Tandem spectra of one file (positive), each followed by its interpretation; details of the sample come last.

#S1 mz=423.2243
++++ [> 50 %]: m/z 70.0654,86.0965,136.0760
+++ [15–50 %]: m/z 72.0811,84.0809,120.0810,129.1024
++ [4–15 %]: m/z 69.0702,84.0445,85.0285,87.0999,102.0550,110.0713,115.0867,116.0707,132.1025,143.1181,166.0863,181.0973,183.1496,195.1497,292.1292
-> Main product ions: 136.0760 C8H10NO+, 129.1024 C6H13N2O+, 86.0965 C5H12N+, 84.0809 C5H10N+, 72.0811 C4H10N+, 70.0654 C4H8N+. [M+H]+ of C20H30N4O6; a weak lead is Ile-Gln-Tyr, CCC(C)C(N)C(=O)NC(CCC(N)=O)C(=O)NC(Cc1ccc(O)cc1)C(=O)O or something close to it. Eluted at 148 s.
Chance of each structure for C20H30N4O6 [M+H]+: Ile-Gln-Tyr, CCC(C)C(N)C(=O)NC(CCC(N)=O)C(=O)NC(Cc1ccc(O)cc1)C(=O)O 0.22; Leu-Gln-Tyr, CC(C)CC(N)C(=O)NC(CCC(N)=O)C(=O)NC(Cc1ccc(O)cc1)C(=O)O 0.04; none of these 0.74

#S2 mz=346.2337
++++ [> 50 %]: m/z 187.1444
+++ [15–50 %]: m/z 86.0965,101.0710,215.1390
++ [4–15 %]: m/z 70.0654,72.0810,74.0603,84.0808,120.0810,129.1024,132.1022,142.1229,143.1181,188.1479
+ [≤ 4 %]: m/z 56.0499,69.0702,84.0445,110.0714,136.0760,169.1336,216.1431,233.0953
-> Fragment formulas: 215.1390 C10H19N2O3+, 187.1444 C9H19N2O2+, 101.0710 C4H9N2O+, 86.0965 C5H12N+. [M+H]+ of C16H31N3O5; a weak lead is Thr-Leu-Ile, CCC(C)C(NC(=O)C(CC(C)C)NC(=O)C(N)C(C)O)C(=O)O or something close to it. Class: Polypeptides. Eluted at 148 s.
Chance of each structure for C16H31N3O5 [M+H]+: Thr-Ile-Ile, CCC(C)C(NC(=O)C(NC(=O)C(N)C(C)O)C(C)CC)C(=O)O 0.13; Thr-Ile-Leu, CCC(C)C(NC(=O)C(N)C(C)O)C(=O)NC(CC(C)C)C(=O)O 0.07; Thr-Leu-Ile, CCC(C)C(NC(=O)C(CC(C)C)NC(=O)C(N)C(C)O)C(=O)O 0.05; none of these 0.75

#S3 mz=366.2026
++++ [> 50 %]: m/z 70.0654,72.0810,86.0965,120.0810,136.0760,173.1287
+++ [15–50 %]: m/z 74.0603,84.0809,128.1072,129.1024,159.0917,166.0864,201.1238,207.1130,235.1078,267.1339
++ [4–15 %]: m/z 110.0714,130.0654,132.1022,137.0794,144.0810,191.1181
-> Main product ions: 173.1287 C8H17N2O2+, 136.0760 C8H10NO+, 120.0810 C8H10N+, 86.0965 C5H12N+, 72.0810 C4H10N+, 70.0654 C4H8N+. [M+H]+ of C18H27N3O5; a weak lead is Ser-Ile-Phe, CCC(C)C(NC(=O)C(N)CO)C(=O)NC(Cc1ccccc1)C(=O)O or something close to it. Class: Polypeptides. Eluted at 148 s.

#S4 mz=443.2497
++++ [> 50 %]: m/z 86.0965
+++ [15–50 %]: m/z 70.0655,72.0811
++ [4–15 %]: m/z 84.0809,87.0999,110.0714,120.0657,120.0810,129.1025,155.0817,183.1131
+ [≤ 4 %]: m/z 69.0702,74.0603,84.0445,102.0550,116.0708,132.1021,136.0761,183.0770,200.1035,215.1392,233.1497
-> Best ion formula, uncertain: C20H35N4O7+. Another ion of the same compound would help confirm this. Eluted at 149 s.

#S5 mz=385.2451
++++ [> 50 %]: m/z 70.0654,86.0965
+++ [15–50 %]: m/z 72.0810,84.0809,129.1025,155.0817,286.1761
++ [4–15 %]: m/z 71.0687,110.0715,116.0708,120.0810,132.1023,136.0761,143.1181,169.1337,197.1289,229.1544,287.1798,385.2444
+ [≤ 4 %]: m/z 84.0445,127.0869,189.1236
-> Peaks explained: 86.0965 C5H12N+, 70.0654 C4H8N+. C18H33N4O5+; most likely C18H32N4O5 as [M+H]+. No structure assigned. Class: Polypeptides. Eluted at 150 s.

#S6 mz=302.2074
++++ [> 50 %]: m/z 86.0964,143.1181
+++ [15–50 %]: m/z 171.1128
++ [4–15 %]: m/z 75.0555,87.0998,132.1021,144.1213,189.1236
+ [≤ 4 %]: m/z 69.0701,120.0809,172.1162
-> Fragment formulas: 171.1128 C8H15N2O2+, 143.1181 C7H15N2O+, 132.1021 C6H14NO2+, 86.0964 C5H12N+. [M+H]+ of C14H27N3O4; a weak lead is Gly-Leu-Ile, CCC(C)C(NC(=O)C(CC(C)C)NC(=O)CN)C(=O)O or something close to it. Eluted at 151 s.
Chance of each structure for C14H27N3O4 [M+H]+: Gly-Ile-Ile, CCC(C)C(NC(=O)C(NC(=O)CN)C(C)CC)C(=O)O 0.17; Gly-Leu-Ile, CCC(C)C(NC(=O)C(CC(C)C)NC(=O)CN)C(=O)O 0.05; Gly-Ile-Leu, CCC(C)C(NC(=O)CN)C(=O)NC(CC(C)C)C(=O)O 0.04; none of these 0.74

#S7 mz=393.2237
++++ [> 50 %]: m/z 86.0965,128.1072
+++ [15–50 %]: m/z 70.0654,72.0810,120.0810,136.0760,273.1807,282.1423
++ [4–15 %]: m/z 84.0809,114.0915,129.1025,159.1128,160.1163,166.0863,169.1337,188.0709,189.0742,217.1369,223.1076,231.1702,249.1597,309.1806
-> Precursor loses C6H10O5 to 231.1702. C17H33N2O8+; most likely C17H32N2O8 as [M+H]+. No structure assigned. This scan alone may not settle the call. Eluted at 153 s.

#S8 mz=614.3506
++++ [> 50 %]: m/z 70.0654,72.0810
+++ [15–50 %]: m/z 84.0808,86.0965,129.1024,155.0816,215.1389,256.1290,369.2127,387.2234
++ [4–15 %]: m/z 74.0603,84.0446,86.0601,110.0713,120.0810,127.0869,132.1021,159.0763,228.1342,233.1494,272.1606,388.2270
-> Main product ions: 387.2234 C17H31N4O6+, 72.0810 C4H10N+, 70.0654 C4H8N+. C27H48N7O9+; most likely C27H47N7O9 as [M+H]+. No structure assigned. Eluted at 153 s.

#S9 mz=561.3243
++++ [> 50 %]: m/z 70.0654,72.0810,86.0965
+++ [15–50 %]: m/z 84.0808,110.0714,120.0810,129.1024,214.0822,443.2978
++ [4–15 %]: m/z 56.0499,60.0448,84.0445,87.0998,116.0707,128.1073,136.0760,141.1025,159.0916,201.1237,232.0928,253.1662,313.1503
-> Best ion formula, uncertain: C24H45N6O9+. Another ion of the same compound would help confirm this. Eluted at 155 s.

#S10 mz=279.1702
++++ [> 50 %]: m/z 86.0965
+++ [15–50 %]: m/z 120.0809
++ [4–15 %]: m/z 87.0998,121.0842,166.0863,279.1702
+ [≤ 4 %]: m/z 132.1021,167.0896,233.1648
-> Fragments: 120.0809 C8H10N+, 86.0965 C5H12N+. [M+H]+ of C15H22N2O3; a weak lead is H-Leu-Phe-OH, CC(C)CC(N)C(=O)NC(Cc1ccccc1)C(=O)O or something close to it. Eluted at 155 s.
Chance of each structure for C15H22N2O3 [M+H]+: H-Leu-Phe-OH, CC(C)CC(N)C(=O)NC(Cc1ccccc1)C(=O)O 0.53; H-Ile-Phe, CCC(C)C(N)C(=O)NC(Cc1ccccc1)C(=O)O 0.06; none of these 0.41

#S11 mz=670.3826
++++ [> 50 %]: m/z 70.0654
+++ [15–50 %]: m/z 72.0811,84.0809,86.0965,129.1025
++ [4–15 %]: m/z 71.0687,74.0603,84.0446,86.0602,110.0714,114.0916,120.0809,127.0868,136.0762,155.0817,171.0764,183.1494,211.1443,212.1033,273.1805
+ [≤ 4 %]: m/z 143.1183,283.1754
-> Fragments with one fitting formula: 129.1025 C6H13N2O+, 86.0965 C5H12N+, 84.0809 C5H10N+, 72.0811 C4H10N+, 70.0654 C4H8N+. Often a marker: 86.0965 (leucine or isoleucine immonium), 84.0809 (lysine or pipecolate immonium), 70.0654 (proline immonium); isomers are possible. Eluted at 156 s.

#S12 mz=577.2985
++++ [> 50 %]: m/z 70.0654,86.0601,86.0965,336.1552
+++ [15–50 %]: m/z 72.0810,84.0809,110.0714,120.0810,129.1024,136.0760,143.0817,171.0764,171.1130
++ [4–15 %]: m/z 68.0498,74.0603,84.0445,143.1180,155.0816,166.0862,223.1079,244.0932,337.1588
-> Main product ions: 336.1552 C16H22N3O5+, 86.0965 C5H12N+, 86.0601 C4H8NO+, 70.0654 C4H8N+. Best ion formula, uncertain: C27H41N6O8+. Eluted at 157 s.

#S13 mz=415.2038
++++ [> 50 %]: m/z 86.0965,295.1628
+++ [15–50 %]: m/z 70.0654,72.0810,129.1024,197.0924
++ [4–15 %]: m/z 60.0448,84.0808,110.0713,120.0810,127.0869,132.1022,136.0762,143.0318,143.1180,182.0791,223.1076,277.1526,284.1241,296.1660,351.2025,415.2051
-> Fragments with one fitting formula: 129.1024 C6H13N2O+, 86.0965 C5H12N+, 72.0810 C4H10N+, 70.0654 C4H8N+, 60.0448 C2H6NO+. Often a marker: 86.0965 (leucine or isoleucine immonium), 70.0654 (proline immonium); isomers are possible. Eluted at 157 s.

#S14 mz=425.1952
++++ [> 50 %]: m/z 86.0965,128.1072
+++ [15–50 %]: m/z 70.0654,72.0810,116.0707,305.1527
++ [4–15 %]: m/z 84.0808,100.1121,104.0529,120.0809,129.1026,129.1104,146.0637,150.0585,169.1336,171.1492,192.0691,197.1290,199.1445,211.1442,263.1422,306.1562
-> Assigned ions: 128.1072 C7H14NO+, 86.0965 C5H12N+. C17H33N2O8S+; most likely C17H32N2O8S as [M+H]+. No structure assigned. Eluted at 157 s.

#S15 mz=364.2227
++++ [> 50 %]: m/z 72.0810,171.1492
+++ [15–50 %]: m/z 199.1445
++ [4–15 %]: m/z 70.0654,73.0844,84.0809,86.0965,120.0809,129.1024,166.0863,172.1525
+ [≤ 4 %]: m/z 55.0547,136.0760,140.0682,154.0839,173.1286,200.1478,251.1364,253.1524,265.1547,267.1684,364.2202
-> Assigned ions: 171.1492 C9H19N2O+, 72.0810 C4H10N+. [M+H]+ of C19H29N3O4; probably Val-Val-Phe, CC(C)C(N)C(=O)NC(C(=O)NC(Cc1ccccc1)C(=O)O)C(C)C or a near isomer. Class: Polypeptides. Eluted at 157 s.
Chance of each structure for C19H29N3O4 [M+H]+: Val-Val-Phe, CC(C)C(N)C(=O)NC(C(=O)NC(Cc1ccccc1)C(=O)O)C(C)C 0.75; none of these 0.25

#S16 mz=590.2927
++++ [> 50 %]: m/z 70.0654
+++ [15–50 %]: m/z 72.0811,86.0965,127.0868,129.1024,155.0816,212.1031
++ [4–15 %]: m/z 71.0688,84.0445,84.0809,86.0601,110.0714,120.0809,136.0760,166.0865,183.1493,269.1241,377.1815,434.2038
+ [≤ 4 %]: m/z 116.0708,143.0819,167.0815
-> Assigned ions: 155.0816 C7H11N2O2+, 127.0868 C6H11N2O+, 86.0965 C5H12N+, 70.0654 C4H8N+. Best ion formula, uncertain: C27H40N7O8+. Eluted at 158 s.

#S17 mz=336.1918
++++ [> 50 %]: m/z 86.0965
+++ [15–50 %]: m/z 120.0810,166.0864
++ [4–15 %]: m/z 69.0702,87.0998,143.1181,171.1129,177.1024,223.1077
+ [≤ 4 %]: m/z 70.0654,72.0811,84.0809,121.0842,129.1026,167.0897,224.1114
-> Main product ions: 223.1077 C11H15N2O3+, 177.1024 C10H13N2O+, 171.1129 C8H15N2O2+, 166.0864 C9H12NO2+, 120.0810 C8H10N+, 86.0965 C5H12N+. [M+H]+ of C17H25N3O4; a weak lead is Ile-Gly-Phe, CCC(C)C(N)C(=O)NCC(=O)NC(Cc1ccccc1)C(=O)O or something close to it. Class: Polypeptides. Eluted at 158 s.
Chance of each structure for C17H25N3O4 [M+H]+: Ile-Gly-Phe, CCC(C)C(N)C(=O)NCC(=O)NC(Cc1ccccc1)C(=O)O 0.61; Leu-Gly-Phe, CC(C)CC(N)C(=O)NCC(=O)NC(Cc1ccccc1)C(=O)O 0.15; none of these 0.24

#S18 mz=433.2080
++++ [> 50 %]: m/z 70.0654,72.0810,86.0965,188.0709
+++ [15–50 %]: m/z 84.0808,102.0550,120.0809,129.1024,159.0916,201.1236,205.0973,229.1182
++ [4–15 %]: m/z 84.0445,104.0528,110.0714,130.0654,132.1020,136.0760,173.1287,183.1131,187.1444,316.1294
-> Fragment formulas: 229.1182 C10H17N2O4+, 201.1236 C9H17N2O3+, 188.0709 C11H10NO2+, 86.0965 C5H12N+, 72.0810 C4H10N+, 70.0654 C4H8N+. [M+H]+ of C21H28N4O6; a weak lead is CC(C)C(N)C(=O)NC(CCC(=O)O)C(=O)NC(Cc1c[nH]c2ccccc12)C(=O)O or something close to it. Class: Polypeptides. Eluted at 159 s.
Chance of each structure for C21H28N4O6 [M+H]+: CC(C)C(N)C(=O)NC(CCC(=O)O)C(=O)NC(Cc1c[nH]c2ccccc12)C(=O)O 0.34; CC(C)C(NC(=O)C(N)CCC(=O)O)C(=O)NC(Cc1c[nH]c2ccccc12)C(=O)O 0.07; none of these 0.59

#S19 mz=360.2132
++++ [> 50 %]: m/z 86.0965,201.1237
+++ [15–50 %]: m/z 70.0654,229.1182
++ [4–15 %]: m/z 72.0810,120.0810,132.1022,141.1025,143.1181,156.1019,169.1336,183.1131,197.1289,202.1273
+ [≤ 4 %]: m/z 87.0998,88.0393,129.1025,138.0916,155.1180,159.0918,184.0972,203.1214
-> Main product ions: 201.1237 C9H17N2O3+, 86.0965 C5H12N+. [M+H]+ of C16H29N3O6; a weak lead is Asp-Leu-Ile, CCC(C)C(NC(=O)C(CC(C)C)NC(=O)C(N)CC(=O)O)C(=O)O or something close to it. Class: Polypeptides. Eluted at 159 s.
Chance of each structure for C16H29N3O6 [M+H]+: Asp-Ile-Ile, CCC(C)C(NC(=O)C(NC(=O)C(N)CC(=O)O)C(C)CC)C(=O)O 0.11; Asp-Leu-Ile, CCC(C)C(NC(=O)C(CC(C)C)NC(=O)C(N)CC(=O)O)C(=O)O 0.08; Asp-Leu-Leu, CC(C)CC(NC(=O)C(CC(C)C)NC(=O)C(N)CC(=O)O)C(=O)O 0.07; Asp-Ile-Leu, CCC(C)C(NC(=O)C(N)CC(=O)O)C(=O)NC(CC(C)C)C(=O)O 0.07; none of these 0.67

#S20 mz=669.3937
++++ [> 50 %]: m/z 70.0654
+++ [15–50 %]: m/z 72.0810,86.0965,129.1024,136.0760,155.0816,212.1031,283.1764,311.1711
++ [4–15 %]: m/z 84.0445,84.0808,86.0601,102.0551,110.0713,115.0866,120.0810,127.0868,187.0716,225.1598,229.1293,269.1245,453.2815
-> Fragments with one fitting formula: 155.0816 C7H11N2O2+, 136.0760 C8H10NO+, 129.1024 C6H13N2O+, 86.0965 C5H12N+, 70.0654 C4H8N+. Often a marker: 136.0760 (tyrosine immonium), 86.0965 (leucine or isoleucine immonium), 70.0654 (proline immonium); isomers are possible. Ranked ion formulas (unconfirmed): C30H53N8O9+ 0.08. Eluted at 160 s.

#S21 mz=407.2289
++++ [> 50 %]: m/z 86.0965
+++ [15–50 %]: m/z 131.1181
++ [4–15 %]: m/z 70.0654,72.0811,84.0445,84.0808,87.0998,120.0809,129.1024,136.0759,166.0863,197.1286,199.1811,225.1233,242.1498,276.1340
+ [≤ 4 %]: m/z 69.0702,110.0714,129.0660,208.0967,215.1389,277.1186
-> Main product ions: 131.1181 C6H15N2O+, 86.0965 C5H12N+. [M+H]+ of C20H30N4O5; a weak lead is Leu-Gln-Phe, CC(C)CC(N)C(=O)NC(CCC(N)=O)C(=O)NC(Cc1ccccc1)C(=O)O or something close to it. Class: Polypeptides. Eluted at 160 s.
Chance of each structure for C20H30N4O5 [M+H]+: Ile-Gln-Phe, CCC(C)C(N)C(=O)NC(CCC(N)=O)C(=O)NC(Cc1ccccc1)C(=O)O 0.30; Leu-Gln-Phe, CC(C)CC(N)C(=O)NC(CCC(N)=O)C(=O)NC(Cc1ccccc1)C(=O)O 0.11; none of these 0.59

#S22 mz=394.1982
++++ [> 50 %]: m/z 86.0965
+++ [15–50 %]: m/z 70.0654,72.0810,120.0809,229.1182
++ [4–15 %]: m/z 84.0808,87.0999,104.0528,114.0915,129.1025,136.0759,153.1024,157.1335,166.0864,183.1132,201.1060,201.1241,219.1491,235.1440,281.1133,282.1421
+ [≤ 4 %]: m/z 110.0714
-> Main product ions: 120.0809 C8H10N+, 86.0965 C5H12N+, 72.0810 C4H10N+, 70.0654 C4H8N+. C19H28N3O6+; most likely C19H27N3O6 as [M+H]+. No structure assigned. Eluted at 161 s.
Chance of each structure for C19H27N3O6 [M+H]+: Ile-Asp-Phe, CCC(C)C(N)C(=O)NC(CC(=O)O)C(=O)NC(Cc1ccccc1)C(=O)O 0.20; Leu-Asp-Phe, CC(C)CC(N)C(=O)NC(CC(=O)O)C(=O)NC(Cc1ccccc1)C(=O)O 0.11; none of these 0.69

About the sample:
Organism: Bacteroides fragilis
Mass spectrometer: Q Exactive
Preparation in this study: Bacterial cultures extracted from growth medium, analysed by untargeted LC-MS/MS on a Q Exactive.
Time: 0 h
Material: bacterial culture
Treatment: bile acids added
Strain: G000009925 | Bacteroides fragilis NCTC 9343
Data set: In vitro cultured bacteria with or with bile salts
